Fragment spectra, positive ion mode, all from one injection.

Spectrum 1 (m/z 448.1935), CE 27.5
peak 111.056 7 "C5H7N2O+"
peak 120.045 15 "C7H6NO+"
peak 126.066 12 "C5H8N3O+"
peak 132.044 26 "C8H6NO+"
peak 134.060 11 "C8H8NO+"
peak 151.061 9 "C6H7N4O+"
peak 202.097 16 "C11H12N3O+"
peak 230.092 10 "C12H12N3O2+"
peak 259.119 83 "C13H15N4O2+ loss of C6H11N3O4"
peak 287.055 22
peak 301.140 9
peak 302.124 36 "C14H16N5O3+ loss of C5H10N2O3"
peak 406.171 15 "C18H24N5O6+ loss of CH2N2"
peak 448.194 100 "precursor"
Assignment: [M+H]+ of C19H25N7O6; best candidate, uncertain: NC1=NC2NCC(CNc3ccc(C(=O)NC(CCC(=O)O)C(=O)O)cc3)NC2C(=O)N1. (p = 0.56).
Chance of each structure for C19H25N7O6 [M+H]+: 0.56 NC1=NC2NCC(CNc3ccc(C(=O)NC(CCC(=O)O)C(=O)O)cc3)NC2C(=O)N1 | 0.44 other

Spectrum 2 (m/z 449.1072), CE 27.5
peak 121.029 15 "C7H5O2+"
peak 123.044 100 "C7H7O2+"
peak 165.018 30 "C8H5O4+"
peak 173.023 14
peak 177.018 28 "C9H5O4+"
peak 183.029 17 "C8H7O5+"
peak 219.029 21 "C11H7O5+"
peak 231.029 15 "C12H7O5+"
peak 283.060 13 "C16H11O5+ loss of C5H10O6"
peak 317.065 25 "C16H13O7+ loss of C5H8O4"
peak 325.070 29 "C18H13O6+ loss of C3H8O5"
peak 329.065 13 "C17H13O7+ loss of C4H8O4"
peak 371.076 29 "C19H15O8+ loss of C2H6O3"
peak 383.076 16 "C20H15O8+ loss of CH6O3"
Assignment: [M+H-H2O]+ of C21H22O12; probably O=C1c2c(cc(O)c(C3OC(CO)C(O)C(O)C3O)c2O)OC(c2ccc(O)c(O)c2)C1O or a near isomer. (p = 0.78).
Chance of each structure for C21H22O12 [M+H-H2O]+: 0.30 O=C1c2c(cc(O)c(C3OC(CO)C(O)C(O)C3O)c2O)OC(c2ccc(O)c(O)c2)C1O | 0.70 other

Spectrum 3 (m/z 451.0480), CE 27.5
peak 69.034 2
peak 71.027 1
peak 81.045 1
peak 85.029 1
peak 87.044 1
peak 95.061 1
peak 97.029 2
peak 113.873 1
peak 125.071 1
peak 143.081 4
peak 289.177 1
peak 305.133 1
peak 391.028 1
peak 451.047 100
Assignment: Low-mass fragments fit 143.081 C6H11N2O2+, 125.071 C6H9N2O+, 97.029 C5H5O2+, 95.061 C5H7N2+, 87.044 C4H7O2+, 85.029 C4H5O2+, 69.034 C4H5O+.

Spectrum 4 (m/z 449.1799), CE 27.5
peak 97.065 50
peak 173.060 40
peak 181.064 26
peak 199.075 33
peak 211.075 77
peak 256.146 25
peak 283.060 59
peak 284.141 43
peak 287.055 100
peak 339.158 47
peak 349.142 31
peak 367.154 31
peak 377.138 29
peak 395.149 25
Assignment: Precursor loses 3 H2O to 395.149. Low-mass fragments fit 97.065 C6H9O+.

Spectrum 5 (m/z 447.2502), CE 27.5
peak 67.055 100 "C5H7+"
peak 79.055 61 "C6H7+"
peak 81.034 40 "C5H5O+"
peak 81.070 78 "C6H9+"
peak 91.054 45 "C7H7+"
peak 93.070 68 "C7H9+"
peak 95.050 33 "C6H7O+"
peak 95.086 53 "C7H11+"
peak 105.070 41 "C8H9+"
peak 107.086 40 "C8H11+"
peak 113.000 64 "CH6O4P+"
peak 119.086 34 "C9H11+"
peak 135.117 31 "C10H15+"
peak 335.257 73 "C21H35O3+ loss of CH5O4P"
Assignment: Tentative composition C22H40O7P+. (p = 0.54).
Chance of each structure for C22H39O7P [M+H]+: 0.17 CCC=CCC=CCC=CCCCCCCCC(=O)OCC(O)COP(=O)(O)OC (in silico) | 0.83 other

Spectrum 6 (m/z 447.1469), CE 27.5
peak 69.034 1 "C4H5O+"
peak 73.047 1
peak 83.050 1 "C5H7O+"
peak 84.081 1
peak 91.058 4
peak 93.054 1 "C3H9O3+"
peak 149.024 1 "C8H5O3+"
peak 167.056 1 "C5H11O6+"
peak 269.079 1
peak 285.081 1 "C9H17O10+ loss of C8H11NaO2"
peak 315.104 7 "C12H20NaO8+ loss of C5H8O4"
peak 317.082 1
peak 361.026 2
peak 447.147 100 "precursor"
Assignment: Tentative composition C17H28NaO12+. (p = 0.68).

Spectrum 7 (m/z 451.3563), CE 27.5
peak 57.071 24 "C4H9+"
peak 69.070 15 "C5H9+"
peak 70.905 12
peak 71.086 19 "C5H11+"
peak 105.034 20 "C7H5O+"
peak 129.070 10 "C10H9+"
peak 171.080 20 "C12H11O+"
peak 185.096 16 "C13H13O+"
peak 187.075 100 "C12H11O2+"
peak 197.096 12 "C14H13O+"
peak 199.076 14 "C13H11O2+"
peak 213.091 15 "C14H13O2+"
peak 421.053 18
peak 451.357 60 "precursor"
Assignment: [M+H]+ of C31H46O2; a weak lead is Phylloquinone, CC(=CCC1=C(C)C(=O)c2ccccc2C1=O)CCCC(C)CCCC(C)CCCC(C)C or something close to it. Class: Prenol lipids. (p = 0.55).
Chance of each structure for C31H46O2 [M+H]+: 0.55 Phylloquinone, CC(=CCC1=C(C)C(=O)c2ccccc2C1=O)CCCC(C)CCCC(C)CCCC(C)C | 0.13 CC(=CCC1=C(C)C(=O)c2ccccc2C1=O)CCCC(C)CCC(C)CCCCC(C)C | 0.06 Cc1c2c(c3ccccc3c1O)OC(C)(CCCC(C)CCCC(C)CCCC(C)C)C=C2 | 0.26 other

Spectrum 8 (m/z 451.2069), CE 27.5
peak 85.029 7 "C4H5O2+"
peak 87.045 12 "C4H7O2+"
peak 104.071 22 "C4H10NO2+"
peak 108.081 7 "C7H10N+"
peak 120.081 31 "C8H10N+"
peak 124.076 7 "C7H10NO+"
peak 136.076 46 "C8H10NO+"
peak 148.076 9 "C9H10NO+"
peak 164.070 22 "C9H10NO2+"
peak 195.029 7 "C9H7O5+"
peak 215.118 7 "C13H15N2O+"
peak 243.149 57 "C15H19N2O+"
peak 271.144 75 "C16H19N2O2+ loss of C6H12O6"
peak 289.154 100 "C16H21N2O3+ loss of C6H10O5"
Assignment: Likely formula C22H30N2O8 ([M+H]+, ion C22H31N2O8+). (p = 0.77).
